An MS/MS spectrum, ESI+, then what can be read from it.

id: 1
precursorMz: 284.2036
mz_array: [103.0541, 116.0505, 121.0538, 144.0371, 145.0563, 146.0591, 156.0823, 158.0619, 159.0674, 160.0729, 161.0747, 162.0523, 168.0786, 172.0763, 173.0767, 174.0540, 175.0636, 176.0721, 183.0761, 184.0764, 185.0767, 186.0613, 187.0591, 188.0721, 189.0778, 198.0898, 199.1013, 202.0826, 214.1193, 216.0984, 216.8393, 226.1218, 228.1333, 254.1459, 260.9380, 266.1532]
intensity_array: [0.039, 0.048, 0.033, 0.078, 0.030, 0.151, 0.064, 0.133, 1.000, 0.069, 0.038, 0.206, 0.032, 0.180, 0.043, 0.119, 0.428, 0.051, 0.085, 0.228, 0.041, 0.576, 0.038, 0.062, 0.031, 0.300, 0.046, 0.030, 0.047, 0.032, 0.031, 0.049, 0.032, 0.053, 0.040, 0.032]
ann: [null, "C8H6N+", null, null, null, "C9H8NO+", "C11H10N+", null, null, null, null, null, null, "C11H10NO+", null, null, null, null, null, "C12H10NO+", null, null, null, null, null, "C13H12NO+ (loss of C6H14)", null, null, null, null, null, "C15H16NO+ (loss of C4H10)", null, null, null, null]
Ion C19H26NO+, likely [M+H]+ of C19H25NO; structure open. Elutes at 4.6 min.

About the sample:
Species: Pseudomonas aeruginosa
Acquired on: microTOF LC
Preparation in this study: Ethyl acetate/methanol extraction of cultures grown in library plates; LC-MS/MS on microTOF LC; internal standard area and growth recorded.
Strain: PA14
Extract: ethyl acetate/methanol
Genotype: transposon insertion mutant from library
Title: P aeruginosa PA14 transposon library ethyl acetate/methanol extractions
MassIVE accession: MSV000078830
